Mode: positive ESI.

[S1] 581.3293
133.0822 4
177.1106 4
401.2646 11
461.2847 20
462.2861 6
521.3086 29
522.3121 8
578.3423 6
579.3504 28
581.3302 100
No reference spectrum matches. Formula: undetermined. Mass differences fit C2H4O2 to 521.3086, C6H12O6 to 401.2646. RT = 398 s

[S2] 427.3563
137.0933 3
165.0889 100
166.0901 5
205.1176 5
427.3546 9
C29H47O2+; most likely C29H46O2 as [M+H]+. No structure assigned. Class: Prenol lipids. Estimated probability 0.74. RT = 399 s.
Peak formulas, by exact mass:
m/z 165.0889 C10H13O2+
m/z 427.3546 C29H47O2+ precursor
Ranked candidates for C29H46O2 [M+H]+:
CC(C)=CCCC(C)=CCCC(C)CCCC1(C)CCc2c(C)c(O)c(C)c(C)c2O1: 0.30
CC(C)=CCCC(C)=CCCC(C)=CCCC(C)CCc1c(C)c(O)c(C)c(C)c1O: 0.08
other: 0.62

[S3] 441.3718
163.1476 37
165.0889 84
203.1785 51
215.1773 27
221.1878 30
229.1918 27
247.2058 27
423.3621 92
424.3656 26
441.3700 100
Ion formula C30H49O2+; adduct and structure open. Class: Prenol lipids. Estimated probability 1.00. RT = 399 s.
Peak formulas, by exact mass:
m/z 165.0889 C10H13O2+
m/z 203.1785 C15H23+
m/z 215.1773 C16H23+
m/z 221.1878 C15H25O+
m/z 229.1918 C17H25+
m/z 441.3700 C30H49O2+ precursor

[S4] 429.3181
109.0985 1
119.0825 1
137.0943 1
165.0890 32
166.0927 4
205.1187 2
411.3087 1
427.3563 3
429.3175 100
Best ion formula, uncertain: C24H45O6+. A better scan would help confirm this. Estimated probability 0.82. RT = 400 s.
Peak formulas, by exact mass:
m/z 165.0890 C10H13O2+
m/z 205.1187 C13H17O2+
m/z 429.3175 C24H45O6+ precursor

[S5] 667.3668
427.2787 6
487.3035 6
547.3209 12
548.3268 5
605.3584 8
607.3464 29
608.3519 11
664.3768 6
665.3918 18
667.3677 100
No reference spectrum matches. Formula: undetermined. Mass differences fit C2H4O2 to 607.3464, C6H12O6 to 487.3035. RT = 400 s

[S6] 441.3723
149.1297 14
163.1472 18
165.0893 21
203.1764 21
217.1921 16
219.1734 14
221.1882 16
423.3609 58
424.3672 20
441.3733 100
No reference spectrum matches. Candidate ion formulas, none certain: C27H53O2S+, score 0.14. Mass differences fit H2O to 423.3609. Small ions: 163.1472 C12H19+. RT = 401 s

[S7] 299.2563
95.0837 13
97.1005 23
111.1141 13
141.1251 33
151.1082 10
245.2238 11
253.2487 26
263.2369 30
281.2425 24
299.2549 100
C18H35O3+; most likely C18H34O3 as [M+H]+. No structure assigned. Estimated probability 0.86. RT = 401 s.
Peak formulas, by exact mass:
m/z 95.0837 C7H11+
m/z 97.1005 C7H13+
m/z 141.1251 C9H17O+ loss of C9H18O2
m/z 245.2238 C18H29+ loss of 3 H2O
m/z 253.2487 C17H33O+ loss of CH2O2
m/z 281.2425 C18H33O2+ loss of H2O
m/z 299.2549 C18H35O3+ precursor
Ranked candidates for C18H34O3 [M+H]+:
10-Oxooctadecanoic acid, CCCCCCCCC(=O)CCCCCCCCC(=O)O: 0.26
FA 18:1+1O, CCCCCCCCC1OC1CCCCCCCC(=O)O: 0.05
other: 0.69

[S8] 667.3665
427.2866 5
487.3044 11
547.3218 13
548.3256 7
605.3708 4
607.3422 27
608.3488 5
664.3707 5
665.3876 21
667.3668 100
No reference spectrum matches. Formula: undetermined. Mass differences fit C2H4O2 to 607.3422, C6H12O6 to 487.3044. RT = 401 s

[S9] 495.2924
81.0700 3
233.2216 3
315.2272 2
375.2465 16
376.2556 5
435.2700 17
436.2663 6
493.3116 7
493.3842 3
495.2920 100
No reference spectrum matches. Formula: undetermined. Mass differences fit C2H4O2 to 435.2700, C6H12O6 to 315.2272. Small ions: 81.0700 C6H9+. RT = 403 s

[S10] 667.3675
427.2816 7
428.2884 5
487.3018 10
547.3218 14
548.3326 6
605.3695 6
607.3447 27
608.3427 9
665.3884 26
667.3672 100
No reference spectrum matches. Formula: undetermined. Mass differences fit C2H4O2 to 607.3447, C6H12O6 to 487.3018. RT = 403 s

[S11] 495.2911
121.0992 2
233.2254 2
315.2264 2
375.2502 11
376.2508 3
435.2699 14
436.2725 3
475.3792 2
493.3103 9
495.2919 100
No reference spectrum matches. Formula: undetermined. Mass differences fit C2H4O2 to 435.2699, C6H12O6 to 315.2264. RT = 404 s

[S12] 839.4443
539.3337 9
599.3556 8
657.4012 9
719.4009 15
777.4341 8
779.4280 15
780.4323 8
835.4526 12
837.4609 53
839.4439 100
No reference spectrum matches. Formula: undetermined. RT = 404 s

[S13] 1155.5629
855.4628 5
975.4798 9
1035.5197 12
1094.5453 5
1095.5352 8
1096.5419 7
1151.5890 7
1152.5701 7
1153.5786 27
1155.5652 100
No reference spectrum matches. Formula: undetermined. Mass differences fit C2H4O2 to 1095.5352. RT = 404 s

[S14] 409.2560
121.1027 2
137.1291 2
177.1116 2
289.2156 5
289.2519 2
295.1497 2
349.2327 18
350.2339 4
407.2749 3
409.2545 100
Best ion formula, uncertain: C21H38NaO6+. A better scan would help confirm this. Estimated probability 0.76. RT = 405 s.
Peak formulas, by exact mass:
m/z 295.1497 C14H24NaO5+ loss of C7H14O
m/z 409.2545 C21H38NaO6+ precursor

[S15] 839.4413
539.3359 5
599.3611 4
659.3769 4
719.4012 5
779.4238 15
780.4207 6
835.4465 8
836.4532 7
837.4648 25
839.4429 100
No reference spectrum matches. Formula: undetermined. Mass differences fit C6H12O6 to 659.3769. RT = 406 s

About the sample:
Species: Homo sapiens
Acquired on: maXis
Study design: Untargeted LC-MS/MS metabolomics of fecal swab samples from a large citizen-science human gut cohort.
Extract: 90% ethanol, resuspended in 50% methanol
Clinical group: unhealthy (not otherwise specified)
Material: feces
Data set: AmericanGut3K dataset
